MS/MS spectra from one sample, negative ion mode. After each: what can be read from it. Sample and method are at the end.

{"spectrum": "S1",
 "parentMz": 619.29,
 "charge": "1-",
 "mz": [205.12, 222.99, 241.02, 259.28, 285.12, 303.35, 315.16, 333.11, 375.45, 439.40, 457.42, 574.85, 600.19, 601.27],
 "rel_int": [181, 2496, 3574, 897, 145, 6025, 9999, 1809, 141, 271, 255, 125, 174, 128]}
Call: A weak lead: LPI 20:4, C29H49O12P, [M-H]-. A better scan would help confirm this. Confidence 0.64. Retention 90.9 min. Collision energy 35.

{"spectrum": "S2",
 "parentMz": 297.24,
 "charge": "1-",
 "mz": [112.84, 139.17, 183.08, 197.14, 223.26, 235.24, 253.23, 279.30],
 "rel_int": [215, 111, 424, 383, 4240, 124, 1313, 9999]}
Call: Best ion formula, uncertain: C18H33O3-. Retention 94.2 min. Collision energy 35.

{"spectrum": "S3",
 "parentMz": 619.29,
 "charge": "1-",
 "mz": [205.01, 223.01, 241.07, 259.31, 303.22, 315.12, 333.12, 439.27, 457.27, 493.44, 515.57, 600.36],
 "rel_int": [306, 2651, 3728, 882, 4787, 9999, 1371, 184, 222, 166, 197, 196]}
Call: A weak lead: LPI 20:4, C29H49O12P, [M-H]-. A better scan would help confirm this. Confidence 0.64. Retention 90.9 min. Collision energy 35.

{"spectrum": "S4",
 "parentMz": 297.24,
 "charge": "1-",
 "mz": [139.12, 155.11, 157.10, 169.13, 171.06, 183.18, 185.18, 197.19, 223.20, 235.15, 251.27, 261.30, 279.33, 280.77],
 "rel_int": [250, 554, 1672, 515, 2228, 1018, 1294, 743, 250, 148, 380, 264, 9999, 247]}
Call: Best ion formula, uncertain: C18H33O3-. A better scan would help confirm this. Retention 91.0 min. Collision energy 35.

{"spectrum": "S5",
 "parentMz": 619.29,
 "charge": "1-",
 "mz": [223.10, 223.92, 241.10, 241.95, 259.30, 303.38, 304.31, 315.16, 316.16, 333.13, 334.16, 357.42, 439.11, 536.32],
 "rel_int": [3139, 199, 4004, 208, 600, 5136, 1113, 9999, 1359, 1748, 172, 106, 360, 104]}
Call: A weak lead: LPI 20:4, C29H49O12P, [M-H]-. A better scan would help confirm this. Confidence 0.64. Retention 90.8 min. Collision energy 35.

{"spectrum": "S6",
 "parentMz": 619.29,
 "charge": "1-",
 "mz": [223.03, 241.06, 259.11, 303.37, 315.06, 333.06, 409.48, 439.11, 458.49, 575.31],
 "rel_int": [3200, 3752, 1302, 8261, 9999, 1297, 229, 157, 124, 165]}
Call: Best ion formula, uncertain: C29H48O12P-. Retention 91.8 min. Collision energy 35.

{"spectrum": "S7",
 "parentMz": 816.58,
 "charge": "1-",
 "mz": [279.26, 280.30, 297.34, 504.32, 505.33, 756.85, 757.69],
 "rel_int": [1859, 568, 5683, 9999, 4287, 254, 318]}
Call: Best ion formula, uncertain: C44H83NO10P-. Retention 89.7 min. Collision energy 35.

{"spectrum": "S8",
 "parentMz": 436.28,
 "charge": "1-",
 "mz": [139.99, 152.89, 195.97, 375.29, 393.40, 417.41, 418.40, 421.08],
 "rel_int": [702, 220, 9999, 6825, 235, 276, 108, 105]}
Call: Best ion formula, uncertain: C21H43NO6P-. Retention 91.5 min. Collision energy 35.

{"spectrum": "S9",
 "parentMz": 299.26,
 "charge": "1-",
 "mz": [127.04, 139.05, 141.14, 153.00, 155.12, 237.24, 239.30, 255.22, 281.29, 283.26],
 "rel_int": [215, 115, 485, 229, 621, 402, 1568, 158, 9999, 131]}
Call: Best ion formula, uncertain: C18H35O3-. Retention 95.2 min. Collision energy 35.

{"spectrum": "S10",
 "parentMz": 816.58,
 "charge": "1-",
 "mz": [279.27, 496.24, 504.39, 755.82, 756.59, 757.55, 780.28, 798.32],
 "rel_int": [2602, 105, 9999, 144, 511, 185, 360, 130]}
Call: Best ion formula, uncertain: C44H83NO10P-. Retention 90.0 min. Collision energy 35.

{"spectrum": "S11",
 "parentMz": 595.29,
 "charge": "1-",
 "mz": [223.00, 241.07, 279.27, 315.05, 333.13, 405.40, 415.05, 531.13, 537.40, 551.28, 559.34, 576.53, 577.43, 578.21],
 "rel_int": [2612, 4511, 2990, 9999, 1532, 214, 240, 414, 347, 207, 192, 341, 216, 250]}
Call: A weak lead: LPI 18:2, C27H49O12P, [M-H]-. Confidence 0.57. Retention 92.2 min. Collision energy 35.

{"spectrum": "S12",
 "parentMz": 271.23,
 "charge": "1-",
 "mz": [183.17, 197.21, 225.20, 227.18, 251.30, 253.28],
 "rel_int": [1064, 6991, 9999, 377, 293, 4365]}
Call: Best ion formula, uncertain: C16H31O3-. A better scan would help confirm this. Retention 92.0 min. Collision energy 35.

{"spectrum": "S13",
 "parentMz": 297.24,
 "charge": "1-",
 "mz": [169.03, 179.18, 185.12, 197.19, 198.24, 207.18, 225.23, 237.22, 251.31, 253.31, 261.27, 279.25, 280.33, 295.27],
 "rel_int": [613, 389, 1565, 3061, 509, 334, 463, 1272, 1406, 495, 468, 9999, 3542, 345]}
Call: Best ion formula, uncertain: C18H33O3-. Retention 89.7 min. Collision energy 35.

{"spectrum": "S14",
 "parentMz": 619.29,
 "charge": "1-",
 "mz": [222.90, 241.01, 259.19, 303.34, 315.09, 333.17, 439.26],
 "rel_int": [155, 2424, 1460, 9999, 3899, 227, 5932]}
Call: Best ion formula, uncertain: C29H48O12P-. Retention 94.8 min. Collision energy 35.

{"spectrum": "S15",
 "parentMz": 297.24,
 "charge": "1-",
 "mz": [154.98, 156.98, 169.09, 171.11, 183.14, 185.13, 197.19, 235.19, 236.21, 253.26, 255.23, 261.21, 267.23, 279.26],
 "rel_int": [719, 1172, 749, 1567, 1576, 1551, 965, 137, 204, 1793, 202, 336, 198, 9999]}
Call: Best ion formula, uncertain: C18H33O3-. A better scan would help confirm this. Retention 90.9 min. Collision energy 35.

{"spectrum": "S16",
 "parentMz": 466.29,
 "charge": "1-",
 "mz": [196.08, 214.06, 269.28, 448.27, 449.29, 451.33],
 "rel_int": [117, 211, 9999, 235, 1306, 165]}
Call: Best ion formula, uncertain: C22H45NO7P-. A better scan would help confirm this. Retention 93.0 min. Collision energy 35.

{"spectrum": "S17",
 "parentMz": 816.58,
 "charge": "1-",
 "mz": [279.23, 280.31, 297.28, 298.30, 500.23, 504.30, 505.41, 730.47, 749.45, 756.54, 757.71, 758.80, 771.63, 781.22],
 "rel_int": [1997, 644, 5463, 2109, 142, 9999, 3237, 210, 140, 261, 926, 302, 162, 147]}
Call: Probably PC 34:2, C42H80NO8P, as [M+CH3COO]-. Confidence 0.74. Retention 89.7 min. Collision energy 35.

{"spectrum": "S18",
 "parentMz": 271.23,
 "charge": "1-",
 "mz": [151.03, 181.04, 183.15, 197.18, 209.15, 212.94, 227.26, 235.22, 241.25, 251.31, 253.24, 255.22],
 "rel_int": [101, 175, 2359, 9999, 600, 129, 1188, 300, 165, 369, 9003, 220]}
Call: Best ion formula, uncertain: C16H31O3-. A better scan would help confirm this. Retention 91.4 min. Collision energy 35.

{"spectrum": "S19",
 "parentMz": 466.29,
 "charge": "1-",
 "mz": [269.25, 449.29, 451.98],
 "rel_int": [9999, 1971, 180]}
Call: Probably LPE 17:0, C22H46NO7P, as [M-H]-. Confidence 0.71. Retention 93.0 min. Collision energy 35.

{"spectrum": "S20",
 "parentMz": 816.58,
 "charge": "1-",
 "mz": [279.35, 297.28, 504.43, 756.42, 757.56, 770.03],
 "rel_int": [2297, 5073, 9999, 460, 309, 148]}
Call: A weak lead: PC 34:2, C42H80NO8P, [M+CH3COO]-. Confidence 0.69. Retention 90.0 min. Collision energy 35.

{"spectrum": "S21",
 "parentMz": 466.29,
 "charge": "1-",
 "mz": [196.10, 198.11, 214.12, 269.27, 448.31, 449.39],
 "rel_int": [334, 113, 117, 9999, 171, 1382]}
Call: Best ion formula, uncertain: C22H45NO7P-. A better scan would help confirm this. Retention 93.1 min. Collision energy 35.

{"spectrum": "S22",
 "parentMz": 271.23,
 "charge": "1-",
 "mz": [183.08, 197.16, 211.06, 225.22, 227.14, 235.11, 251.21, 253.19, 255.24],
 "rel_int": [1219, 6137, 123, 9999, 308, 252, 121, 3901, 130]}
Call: Best ion formula, uncertain: C16H31O3-. Retention 91.5 min. Collision energy 35.

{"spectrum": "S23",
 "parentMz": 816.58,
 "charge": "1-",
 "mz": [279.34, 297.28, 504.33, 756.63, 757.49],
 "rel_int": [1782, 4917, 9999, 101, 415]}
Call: Probably PC 34:2, C42H80NO8P, as [M+CH3COO]-. Confidence 0.72. Retention 89.6 min. Collision energy 35.

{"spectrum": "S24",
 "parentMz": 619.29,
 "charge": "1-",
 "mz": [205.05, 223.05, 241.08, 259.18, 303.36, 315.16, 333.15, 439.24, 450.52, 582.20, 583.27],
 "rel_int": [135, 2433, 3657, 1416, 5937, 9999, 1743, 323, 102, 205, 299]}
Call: A weak lead: LPI 20:4, C29H49O12P, [M-H]-. A better scan would help confirm this. Confidence 0.64. Retention 91.0 min. Collision energy 35.

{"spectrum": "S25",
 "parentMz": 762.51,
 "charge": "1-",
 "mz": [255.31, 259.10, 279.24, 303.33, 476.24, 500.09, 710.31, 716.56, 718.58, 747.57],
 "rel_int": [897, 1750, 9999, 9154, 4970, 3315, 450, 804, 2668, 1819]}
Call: Best ion formula, uncertain: C43H73NO8P-. Retention 95.1 min. Collision energy 35.

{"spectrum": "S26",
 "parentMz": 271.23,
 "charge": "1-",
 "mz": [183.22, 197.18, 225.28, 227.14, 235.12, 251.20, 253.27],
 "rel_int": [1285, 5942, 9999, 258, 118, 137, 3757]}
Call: Best ion formula, uncertain: C16H31O3-. A better scan would help confirm this. Retention 91.9 min. Collision energy 35.

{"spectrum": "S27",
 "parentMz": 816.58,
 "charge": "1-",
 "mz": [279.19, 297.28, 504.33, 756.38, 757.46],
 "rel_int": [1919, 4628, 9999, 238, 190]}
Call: Probably PC 34:2, C42H80NO8P, as [M+CH3COO]-. Confidence 0.72. Retention 89.6 min. Collision energy 35.

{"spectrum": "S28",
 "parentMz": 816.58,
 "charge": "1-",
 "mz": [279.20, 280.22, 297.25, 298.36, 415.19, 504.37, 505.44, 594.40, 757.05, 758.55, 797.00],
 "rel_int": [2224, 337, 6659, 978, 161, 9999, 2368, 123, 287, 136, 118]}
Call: Best ion formula, uncertain: C44H83NO10P-. Confidence 0.66. Retention 89.7 min. Collision energy 35.

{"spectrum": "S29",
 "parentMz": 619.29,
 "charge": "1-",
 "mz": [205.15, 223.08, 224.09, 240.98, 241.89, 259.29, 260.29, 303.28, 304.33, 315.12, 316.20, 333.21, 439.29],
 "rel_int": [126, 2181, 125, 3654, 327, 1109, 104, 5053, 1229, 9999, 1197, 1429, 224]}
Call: A weak lead: LPI 20:4, C29H49O12P, [M-H]-. A better scan would help confirm this. Confidence 0.64. Retention 90.8 min. Collision energy 35.

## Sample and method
Listed for the study as a whole: food metagenome, blank sample
Acquired on: LTQ-FT (Thermo Fisher Scientific)
Sample metadata: food: Pork sausage Vienna; organism: food metagenome
Title: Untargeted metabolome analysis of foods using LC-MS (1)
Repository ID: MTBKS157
